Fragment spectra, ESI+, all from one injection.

{"spectrum_id": "S1", "parent_mz": 565.1500, "ms2": [[548.1436,17.3],[547.1431,46.8,"C26H27O13+"],[531.1432,8.5],[530.1390,22.1],[529.1321,68.4,"C26H25O12+"],[512.1292,19.3],[511.1241,70.2,"C26H23O11+"],[500.1290,14.3],[499.1220,41.5,"C25H23O11+"],[494.1239,5.8],[493.1147,16.2,"C26H21O10+"],[482.1140,10.1],[481.1102,24.1,"C25H21O10+"],[476.1198,6.0],[475.1195,14.3,"C23H23O11+"],[469.1078,17.2,"C24H21O10+"],[457.1038,30.4],[451.1046,10.4],[446.1158,7.4],[445.1121,17.6,"C22H21O10+"],[439.1069,12.7],[433.0891,9.0,"C24H17O8+"],[428.1115,23.6],[427.1007,92.9,"C22H19O9+"],[421.0868,6.3,"C23H17O8+"],[415.1078,7.4,"C14H23O14+"],[410.0906,22.2],[409.0900,100.0],[397.0860,17.4],[392.0881,7.0],[391.0755,18.8],[379.0797,33.8],[355.0788,12.6,"C19H15O7+"],[337.0677,7.1,"C19H13O6+"],[325.0659,17.7],[307.0616,5.8,"C18H11O5+"]]}
Interpretation: Ion C26H29O14+, likely [M+H]+ of C26H28O14; structure open. Class: Flavonoids. A better scan would help confirm this. Estimated probability 0.91. RT 5.1 min.

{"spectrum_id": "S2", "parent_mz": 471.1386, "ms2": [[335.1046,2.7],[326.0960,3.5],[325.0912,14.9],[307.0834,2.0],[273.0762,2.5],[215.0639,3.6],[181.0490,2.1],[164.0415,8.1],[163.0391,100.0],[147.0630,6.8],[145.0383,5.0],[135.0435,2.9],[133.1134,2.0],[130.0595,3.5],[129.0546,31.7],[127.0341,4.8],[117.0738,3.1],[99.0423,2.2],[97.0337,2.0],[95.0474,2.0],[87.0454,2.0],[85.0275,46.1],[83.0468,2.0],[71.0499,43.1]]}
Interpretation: Reads as metal adduct ion. Estimated probability 0.58. RT 5.9 min.

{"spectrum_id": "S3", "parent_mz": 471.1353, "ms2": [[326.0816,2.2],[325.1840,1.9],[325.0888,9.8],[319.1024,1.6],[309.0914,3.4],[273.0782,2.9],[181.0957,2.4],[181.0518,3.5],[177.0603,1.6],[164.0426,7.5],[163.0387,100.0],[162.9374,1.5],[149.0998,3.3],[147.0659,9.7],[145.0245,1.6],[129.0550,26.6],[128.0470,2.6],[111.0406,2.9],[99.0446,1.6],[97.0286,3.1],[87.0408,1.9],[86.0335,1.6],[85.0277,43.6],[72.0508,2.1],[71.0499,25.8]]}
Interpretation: Reads as metal adduct ion. Estimated probability 0.58. RT 6.0 min.

{"spectrum_id": "S4", "parent_mz": 383.1608, "ms2": [[263.1225,8.4],[246.1258,3.9],[245.1205,7.4],[221.1168,10.5,"C13H17O3+"],[217.1212,6.8,"C14H17O2+"],[204.1083,13.5],[203.1067,100.0,"C13H15O2+"],[199.1086,6.8,"C9H15N2O3+"],[185.0966,6.8,"C13H13O+"],[177.0878,4.4,"C6H13N2O4+"],[177.0514,6.1,"C5H9N2O5+"],[175.1102,24.4,"C12H15O+"],[175.0714,6.3,"C6H11N2O4+"],[173.1225,5.4],[161.0917,11.7,"C6H13N2O3+"],[160.1209,4.1],[159.1167,13.9,"C12H15+"],[159.0749,4.9,"C6H11N2O3+"],[157.1026,47.4,"C12H13+"],[157.0626,6.5],[147.1198,4.3],[147.0792,4.1,"C10H11O+"],[144.0927,5.5],[142.0779,7.5],[139.0406,5.6],[137.0953,11.2,"C9H13O+"],[131.0861,14.1,"C10H11+"],[127.0385,4.1,"C6H7O3+"],[125.0232,10.4,"C6H5O3+"],[123.0786,5.3,"C8H11O+"],[119.0883,3.9],[117.0681,7.0,"C9H9+"],[107.0838,3.9],[105.0685,4.3,"C8H9+"],[97.0323,5.9],[95.0854,8.6,"C7H11+"]]}
Interpretation: Best ion formula, uncertain: C21H23N2O5+. Estimated probability 0.54. RT 6.3 min.
Candidates for C21H22N2O5 [M+H]+, with the chance of each: Cc1ccc(NC(=O)C2(C)Cc3cc(C(C)C)ccc3C(=O)O2)c([N+](=O)[O-])c1 0.22; other 0.78

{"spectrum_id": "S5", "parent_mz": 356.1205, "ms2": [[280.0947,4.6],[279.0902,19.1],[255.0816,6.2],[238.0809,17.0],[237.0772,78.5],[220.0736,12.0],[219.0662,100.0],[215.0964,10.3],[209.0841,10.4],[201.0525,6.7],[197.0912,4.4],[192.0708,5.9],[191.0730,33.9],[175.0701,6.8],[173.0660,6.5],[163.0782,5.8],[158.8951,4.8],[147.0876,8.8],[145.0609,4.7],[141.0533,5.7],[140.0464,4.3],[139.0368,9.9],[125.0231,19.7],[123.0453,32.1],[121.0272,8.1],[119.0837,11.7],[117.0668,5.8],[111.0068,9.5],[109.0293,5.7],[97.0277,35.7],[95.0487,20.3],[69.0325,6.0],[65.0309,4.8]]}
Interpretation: Reads as metal adduct ion. Estimated probability 0.51. RT 6.6 min.

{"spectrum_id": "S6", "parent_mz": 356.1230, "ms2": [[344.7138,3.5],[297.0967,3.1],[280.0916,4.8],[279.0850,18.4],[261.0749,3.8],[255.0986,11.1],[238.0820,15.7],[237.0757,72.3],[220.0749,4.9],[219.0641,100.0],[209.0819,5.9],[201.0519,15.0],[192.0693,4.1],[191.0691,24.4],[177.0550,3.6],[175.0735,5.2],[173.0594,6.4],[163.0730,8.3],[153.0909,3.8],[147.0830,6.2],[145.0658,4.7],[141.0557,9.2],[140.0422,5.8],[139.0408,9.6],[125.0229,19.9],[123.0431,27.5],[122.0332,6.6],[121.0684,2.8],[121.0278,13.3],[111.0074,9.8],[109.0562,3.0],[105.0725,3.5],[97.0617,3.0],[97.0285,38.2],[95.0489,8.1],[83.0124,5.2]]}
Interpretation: Reads as metal adduct ion. Estimated probability 0.51. RT 6.6 min.

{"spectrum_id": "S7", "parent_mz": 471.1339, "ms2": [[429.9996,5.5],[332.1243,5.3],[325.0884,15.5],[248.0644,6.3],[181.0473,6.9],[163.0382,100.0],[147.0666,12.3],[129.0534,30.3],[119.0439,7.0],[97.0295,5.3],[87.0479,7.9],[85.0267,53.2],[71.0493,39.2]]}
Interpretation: Reads as metal adduct ion. Estimated probability 0.58. RT 8.1 min.

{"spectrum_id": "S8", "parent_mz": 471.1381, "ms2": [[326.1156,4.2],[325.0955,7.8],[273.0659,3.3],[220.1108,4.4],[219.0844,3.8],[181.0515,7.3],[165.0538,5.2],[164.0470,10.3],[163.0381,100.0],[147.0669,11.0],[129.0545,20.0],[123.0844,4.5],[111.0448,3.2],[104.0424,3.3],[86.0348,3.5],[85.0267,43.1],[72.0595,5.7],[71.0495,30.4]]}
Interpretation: Reads as metal adduct ion. Estimated probability 0.58. RT 8.2 min.

{"spectrum_id": "S9", "parent_mz": 282.1600, "ms2": [[253.0661,4.3],[248.1285,3.6],[247.1309,9.4],[229.1149,4.9],[211.1146,3.6],[201.1225,3.4],[189.0916,3.4],[187.1101,5.1],[187.0718,5.5],[186.1111,3.4],[183.1232,3.6],[173.0603,9.2],[166.1145,4.0],[163.0761,5.5],[159.1207,3.6],[150.1032,5.7,"C8H12N3+"],[149.0949,100.0,"C10H13O+"],[149.0595,7.7],[147.0845,5.2],[143.0809,5.3],[141.0716,3.4],[135.0772,9.0],[131.0828,4.2],[129.0681,3.6],[121.1026,7.7,"C9H13+"],[119.0939,4.3],[117.0690,4.6,"C9H9+"],[111.0460,6.7],[109.0610,3.5],[107.0866,20.2,"C8H11+"],[105.0730,4.2],[97.0240,4.6],[95.0391,4.1],[91.0543,6.5,"C7H7+"],[83.0486,28.7,"C5H7O+"],[79.0561,3.5]]}
Interpretation: Best ion formula, uncertain: C17H20N3O+. Estimated probability 0.54. RT 8.7 min.

{"spectrum_id": "S10", "parent_mz": 376.2460, "ms2": [[303.1951,37.7,"C19H27O3+"],[302.1839,97.6],[293.1825,100.0],[292.2015,70.3],[275.1863,27.0],[209.1694,17.0],[209.1247,40.2],[192.0960,17.3],[188.0809,19.0]]}
Interpretation: Best ion formula, uncertain: C22H34NO4+. A better scan would help confirm this. Estimated probability 0.78. RT 12.8 min.

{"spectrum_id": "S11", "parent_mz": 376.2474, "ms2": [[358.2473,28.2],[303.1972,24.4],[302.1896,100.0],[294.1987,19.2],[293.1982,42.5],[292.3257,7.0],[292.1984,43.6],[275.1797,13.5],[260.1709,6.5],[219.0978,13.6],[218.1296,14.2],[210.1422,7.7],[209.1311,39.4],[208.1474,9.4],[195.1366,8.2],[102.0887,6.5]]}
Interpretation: Best ion formula, uncertain: C22H34NO4+. A better scan would help confirm this. RT 12.8 min.

{"spectrum_id": "S12", "parent_mz": 376.2464, "ms2": [[359.2604,9.2],[358.2479,25.4],[343.2252,4.6],[303.1913,17.1],[302.1837,100.0],[294.1847,20.2,"C20H24NO+"],[293.1874,54.6,"C21H25O+"],[292.2012,74.6],[276.1779,6.5],[275.1764,18.2,"C21H23+"],[218.1354,5.3],[209.1309,45.5],[126.0532,5.9,"C6H8NO2+"],[121.0620,5.9],[108.0458,5.1,"C6H6NO+"]]}
Interpretation: Best ion formula, uncertain: C22H34NO4+. A better scan would help confirm this. Estimated probability 0.78. RT 12.8 min.

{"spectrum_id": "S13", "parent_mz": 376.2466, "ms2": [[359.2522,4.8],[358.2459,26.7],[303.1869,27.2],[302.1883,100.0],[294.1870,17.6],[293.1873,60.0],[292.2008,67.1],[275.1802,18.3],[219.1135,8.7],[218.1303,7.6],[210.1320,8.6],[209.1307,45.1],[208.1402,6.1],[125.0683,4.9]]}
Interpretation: Best ion formula, uncertain: C22H34NO4+. A better scan would help confirm this. RT 12.8 min.

{"spectrum_id": "S14", "parent_mz": 376.2464, "ms2": [[358.2401,19.6,"C22H32NO3+"],[303.1887,24.5],[302.1852,100.0],[294.1985,10.6],[293.1870,64.3,"C21H25O+"],[292.2007,60.1],[275.1713,19.8],[219.1132,5.2],[218.1323,6.6],[210.1276,5.7],[209.1284,34.5],[126.0525,6.6],[125.0763,6.5],[108.0559,4.8]]}
Interpretation: Best ion formula, uncertain: C22H34NO4+. A better scan would help confirm this. Estimated probability 0.76. RT 12.8 min.

{"spectrum_id": "S15", "parent_mz": 376.2469, "ms2": [[358.2986,6.0],[358.2401,28.5,"C22H32NO3+"],[304.1905,3.9],[303.1860,18.2],[302.1855,100.0],[295.1879,4.3,"C17H27O4+"],[294.1936,15.1],[293.1898,56.6,"C21H25O+"],[292.2005,74.3],[276.1748,6.5,"C20H22N+"],[275.1802,12.2,"C21H23+"],[219.1162,4.9],[218.1269,11.3],[210.1220,11.7],[209.1287,44.2],[126.0588,4.5],[57.0704,5.6,"C4H9+"]]}
Interpretation: Best ion formula, uncertain: C22H34NO4+. A better scan would help confirm this. Estimated probability 0.83. RT 12.9 min.

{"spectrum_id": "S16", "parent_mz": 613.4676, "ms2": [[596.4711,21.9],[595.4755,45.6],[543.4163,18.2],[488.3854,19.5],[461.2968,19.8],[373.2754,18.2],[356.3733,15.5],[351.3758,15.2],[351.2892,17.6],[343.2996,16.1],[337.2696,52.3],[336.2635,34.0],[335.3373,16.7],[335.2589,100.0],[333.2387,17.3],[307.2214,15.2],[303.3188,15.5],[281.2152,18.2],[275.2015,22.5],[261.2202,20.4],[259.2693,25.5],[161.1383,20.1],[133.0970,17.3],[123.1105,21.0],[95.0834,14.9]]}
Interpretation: Best ion formula, uncertain: C35H65O8+. A better scan would help confirm this. RT 23.4 min.

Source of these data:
Organism: Eremophila eriocalyx
MS platform: micrOTOF-Q II
Preparation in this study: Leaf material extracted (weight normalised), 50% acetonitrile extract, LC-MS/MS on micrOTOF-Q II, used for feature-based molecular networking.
Setting: eremean
Phylogenetic clade: h10
Material: leaf extract
Title: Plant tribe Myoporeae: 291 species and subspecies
